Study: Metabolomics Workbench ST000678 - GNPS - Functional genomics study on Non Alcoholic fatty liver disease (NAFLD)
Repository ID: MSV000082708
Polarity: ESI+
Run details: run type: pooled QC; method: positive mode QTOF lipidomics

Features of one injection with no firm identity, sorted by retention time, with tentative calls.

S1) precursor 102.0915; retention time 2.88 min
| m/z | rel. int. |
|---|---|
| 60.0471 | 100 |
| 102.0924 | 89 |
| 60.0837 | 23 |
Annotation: Best ion formula, uncertain: C5H12NO+.

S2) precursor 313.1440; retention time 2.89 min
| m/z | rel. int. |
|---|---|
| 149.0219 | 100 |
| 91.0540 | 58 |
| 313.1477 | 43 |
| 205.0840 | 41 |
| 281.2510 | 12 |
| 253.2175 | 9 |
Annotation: Ion formula C19H21O4+; adduct and structure open. This scan alone may not settle the call.

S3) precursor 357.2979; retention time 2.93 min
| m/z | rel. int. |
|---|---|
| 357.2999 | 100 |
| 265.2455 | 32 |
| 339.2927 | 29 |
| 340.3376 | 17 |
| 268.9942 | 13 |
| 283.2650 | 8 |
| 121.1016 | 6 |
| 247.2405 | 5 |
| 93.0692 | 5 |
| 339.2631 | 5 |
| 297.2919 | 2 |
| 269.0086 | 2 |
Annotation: Best ion formula, uncertain: C21H41O4+.

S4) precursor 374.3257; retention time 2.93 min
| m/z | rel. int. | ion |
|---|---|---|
| 357.3012 | 100 | C21H41O4+ loss of NH3 |
| 339.2912 | 91 | C21H39O3+ loss of H2O + NH3 |
| 265.2519 | 61 | C18H33O+ |
| 374.3252 | 48 | C21H44NO4+ precursor |
| 247.2446 | 27 |  |
| 135.1190 | 10 |  |
| 307.2599 | 8 |  |
| 283.2608 | 6 |  |
| 95.0855 | 6 | C7H11+ |
| 55.0563 | 4 |  |
| 121.1021 | 4 | C9H13+ |
| 149.1327 | 4 | C11H17+ |
Annotation: Likely the lipid MG 18:1 (C21H40O4, [M+NH4]+).

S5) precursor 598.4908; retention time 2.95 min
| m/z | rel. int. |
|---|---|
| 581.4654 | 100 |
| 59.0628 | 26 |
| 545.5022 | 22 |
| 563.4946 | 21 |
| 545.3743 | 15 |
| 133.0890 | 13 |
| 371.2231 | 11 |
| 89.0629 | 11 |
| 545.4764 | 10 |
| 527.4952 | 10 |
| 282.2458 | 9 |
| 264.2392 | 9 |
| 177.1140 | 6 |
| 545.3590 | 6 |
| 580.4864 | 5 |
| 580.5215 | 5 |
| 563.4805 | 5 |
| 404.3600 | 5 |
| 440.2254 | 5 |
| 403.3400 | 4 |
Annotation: Ion formula C31H68NO9+; adduct and structure open. This scan alone may not settle the call.

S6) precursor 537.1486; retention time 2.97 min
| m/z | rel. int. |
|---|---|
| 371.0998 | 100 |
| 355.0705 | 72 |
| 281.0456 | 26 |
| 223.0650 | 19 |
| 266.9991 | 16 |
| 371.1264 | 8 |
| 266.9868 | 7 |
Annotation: Likely siloxane background ion.

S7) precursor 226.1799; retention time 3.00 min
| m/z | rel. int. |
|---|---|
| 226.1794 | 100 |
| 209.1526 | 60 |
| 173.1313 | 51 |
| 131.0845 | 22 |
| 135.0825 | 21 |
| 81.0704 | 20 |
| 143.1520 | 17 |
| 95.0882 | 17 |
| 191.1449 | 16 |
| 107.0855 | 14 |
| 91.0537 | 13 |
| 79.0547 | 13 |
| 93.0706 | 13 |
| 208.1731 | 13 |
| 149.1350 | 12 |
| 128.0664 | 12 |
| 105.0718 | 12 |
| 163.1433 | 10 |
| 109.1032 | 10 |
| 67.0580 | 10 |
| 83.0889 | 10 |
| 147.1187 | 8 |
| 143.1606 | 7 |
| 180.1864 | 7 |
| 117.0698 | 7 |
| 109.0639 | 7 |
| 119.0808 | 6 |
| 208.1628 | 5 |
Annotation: Ion formula C13H24NO2+; adduct and structure open. This scan alone may not settle the call.

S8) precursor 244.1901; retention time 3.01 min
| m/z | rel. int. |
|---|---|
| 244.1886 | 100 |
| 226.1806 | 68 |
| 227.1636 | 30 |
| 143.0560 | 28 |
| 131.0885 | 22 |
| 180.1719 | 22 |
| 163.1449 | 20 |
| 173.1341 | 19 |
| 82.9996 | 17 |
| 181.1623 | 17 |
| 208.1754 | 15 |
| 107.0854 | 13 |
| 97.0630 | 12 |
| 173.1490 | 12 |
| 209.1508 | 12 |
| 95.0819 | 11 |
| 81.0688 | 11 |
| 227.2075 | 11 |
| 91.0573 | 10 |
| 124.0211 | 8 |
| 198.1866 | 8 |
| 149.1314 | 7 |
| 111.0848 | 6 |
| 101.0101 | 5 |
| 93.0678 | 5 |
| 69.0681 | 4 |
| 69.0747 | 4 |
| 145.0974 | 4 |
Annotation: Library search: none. Formula: undetermined. Losses from the precursor: NH3 to 227.1636, H2O to 226.1806.

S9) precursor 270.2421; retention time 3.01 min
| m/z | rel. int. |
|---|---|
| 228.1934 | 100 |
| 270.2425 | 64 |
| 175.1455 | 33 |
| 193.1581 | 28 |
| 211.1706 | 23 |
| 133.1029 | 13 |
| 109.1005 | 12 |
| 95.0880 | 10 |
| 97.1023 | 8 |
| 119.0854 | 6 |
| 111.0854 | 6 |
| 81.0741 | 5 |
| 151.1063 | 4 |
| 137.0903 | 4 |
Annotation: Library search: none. Formula: undetermined. By mass alone: 109.1005 C8H13+.

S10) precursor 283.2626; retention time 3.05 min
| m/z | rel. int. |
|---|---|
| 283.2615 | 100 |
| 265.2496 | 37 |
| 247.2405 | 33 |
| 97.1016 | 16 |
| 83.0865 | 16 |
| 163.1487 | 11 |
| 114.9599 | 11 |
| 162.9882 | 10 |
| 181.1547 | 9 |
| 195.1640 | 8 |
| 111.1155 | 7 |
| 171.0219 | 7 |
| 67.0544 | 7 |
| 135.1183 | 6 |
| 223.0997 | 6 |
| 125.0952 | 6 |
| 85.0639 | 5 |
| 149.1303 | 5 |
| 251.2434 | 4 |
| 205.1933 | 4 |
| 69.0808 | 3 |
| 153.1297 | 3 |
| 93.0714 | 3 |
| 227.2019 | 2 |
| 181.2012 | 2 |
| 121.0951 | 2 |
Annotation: Ion formula C18H35O2+; adduct and structure open.

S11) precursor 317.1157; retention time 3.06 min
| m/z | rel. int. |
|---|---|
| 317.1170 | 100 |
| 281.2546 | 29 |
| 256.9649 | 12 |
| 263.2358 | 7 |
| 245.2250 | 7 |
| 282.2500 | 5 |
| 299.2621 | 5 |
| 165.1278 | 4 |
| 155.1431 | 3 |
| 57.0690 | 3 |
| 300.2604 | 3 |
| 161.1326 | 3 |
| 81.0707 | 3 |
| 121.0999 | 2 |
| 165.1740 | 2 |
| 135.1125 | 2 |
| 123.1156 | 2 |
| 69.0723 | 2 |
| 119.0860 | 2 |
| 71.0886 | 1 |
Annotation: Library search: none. Formula: undetermined. By mass alone: 165.1278 C11H17O+, 161.1326 C12H17+, 135.1125 C5H15N2O2+, 119.0860 C9H11+, 81.0707 C6H9+, 57.0690 C4H9+.

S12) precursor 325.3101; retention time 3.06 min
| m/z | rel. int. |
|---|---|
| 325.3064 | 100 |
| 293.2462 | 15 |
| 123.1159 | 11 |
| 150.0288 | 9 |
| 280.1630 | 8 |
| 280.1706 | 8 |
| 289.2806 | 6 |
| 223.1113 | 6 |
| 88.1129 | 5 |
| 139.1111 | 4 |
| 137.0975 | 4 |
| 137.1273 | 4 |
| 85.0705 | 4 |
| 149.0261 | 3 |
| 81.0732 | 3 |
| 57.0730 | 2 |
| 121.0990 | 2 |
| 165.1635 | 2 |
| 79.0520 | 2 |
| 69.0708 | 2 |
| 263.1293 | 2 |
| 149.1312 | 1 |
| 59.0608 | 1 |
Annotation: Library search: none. Formula: undetermined. By mass alone: 165.1635 C12H21+, 123.1159 C9H15+, 88.1129 C5H14N+, 69.0708 C5H9+.

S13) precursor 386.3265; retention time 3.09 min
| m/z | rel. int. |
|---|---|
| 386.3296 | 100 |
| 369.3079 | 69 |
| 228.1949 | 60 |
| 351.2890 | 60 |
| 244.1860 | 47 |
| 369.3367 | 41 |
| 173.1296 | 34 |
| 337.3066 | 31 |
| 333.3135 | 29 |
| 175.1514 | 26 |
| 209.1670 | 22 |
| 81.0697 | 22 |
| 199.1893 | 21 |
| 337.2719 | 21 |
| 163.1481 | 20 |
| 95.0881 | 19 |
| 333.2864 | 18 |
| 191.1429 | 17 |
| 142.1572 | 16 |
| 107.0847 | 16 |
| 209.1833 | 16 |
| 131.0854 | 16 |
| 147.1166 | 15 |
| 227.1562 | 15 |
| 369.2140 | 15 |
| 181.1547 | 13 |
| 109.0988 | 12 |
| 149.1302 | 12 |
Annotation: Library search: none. Formula: undetermined. Losses from the precursor: H2O + NH3 to 351.2890. By mass alone: 163.1481 C12H19+, 147.1166 C11H15+, 131.0854 C10H11+, 107.0847 C8H11+, 81.0697 C6H9+.

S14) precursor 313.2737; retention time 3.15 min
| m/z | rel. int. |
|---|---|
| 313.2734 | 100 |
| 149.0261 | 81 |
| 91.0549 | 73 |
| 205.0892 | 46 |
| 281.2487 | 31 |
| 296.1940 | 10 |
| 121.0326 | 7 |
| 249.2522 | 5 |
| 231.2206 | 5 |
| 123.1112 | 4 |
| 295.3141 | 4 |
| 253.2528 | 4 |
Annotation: Best ion formula, uncertain: C19H37O3+. This spectrum alone may not be enough to confirm it.

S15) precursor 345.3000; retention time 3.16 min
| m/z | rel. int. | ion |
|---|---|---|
| 327.2905 | 100 | C20H39O3+ loss of H2O |
| 345.3004 | 46 | C20H41O4+ precursor |
| 253.2545 | 22 |  |
| 271.2657 | 6 |  |
Annotation: A weak lead: MG 17:0, C20H40O4, [M+H]+. This scan alone may not settle the call.
